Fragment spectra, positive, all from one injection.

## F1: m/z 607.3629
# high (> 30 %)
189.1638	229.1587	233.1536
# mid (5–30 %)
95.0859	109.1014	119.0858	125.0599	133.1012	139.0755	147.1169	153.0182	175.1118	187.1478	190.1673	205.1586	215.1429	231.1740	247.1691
Fragments with one fitting formula: 147.1169 C11H15+, 133.1012 C10H13+, 125.0599 C7H9O2+, 119.0858 C9H11+, 109.1014 C8H13+, 95.0859 C7H11+. Observed at 6.6 min.

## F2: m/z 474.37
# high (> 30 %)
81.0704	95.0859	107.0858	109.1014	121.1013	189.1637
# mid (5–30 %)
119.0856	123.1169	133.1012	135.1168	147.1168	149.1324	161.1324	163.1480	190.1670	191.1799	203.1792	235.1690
Fragments with one fitting formula: 163.1480 C12H19+, 161.1324 C12H17+, 149.1324 C11H17+, 147.1168 C11H15+, 135.1168 C10H15+, 133.1012 C10H13+, 123.1169 C9H15+, 119.0856 C9H11+, 109.1014 C8H13+, 107.0858 C8H11+, 95.0859 C7H11+, 81.0704 C6H9+. Observed at 6.8 min.

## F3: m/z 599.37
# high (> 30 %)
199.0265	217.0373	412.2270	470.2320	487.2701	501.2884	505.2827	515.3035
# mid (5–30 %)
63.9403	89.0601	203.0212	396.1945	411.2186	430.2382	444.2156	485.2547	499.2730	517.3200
Fragments with one fitting formula: 89.0601 C4H9O2+. Often a marker: 89.0601 (polyethylene glycol unit); isomers are possible. Observed at 7.0 min.

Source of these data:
Species: Euphorbiaceae
MS platform: Q-Exactive Plus
Preparation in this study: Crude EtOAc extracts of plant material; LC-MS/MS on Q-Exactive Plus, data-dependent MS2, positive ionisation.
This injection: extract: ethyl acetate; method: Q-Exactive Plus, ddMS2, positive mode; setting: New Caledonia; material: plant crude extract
Study: New Caledonian Euphorbiaceae part2
MassIVE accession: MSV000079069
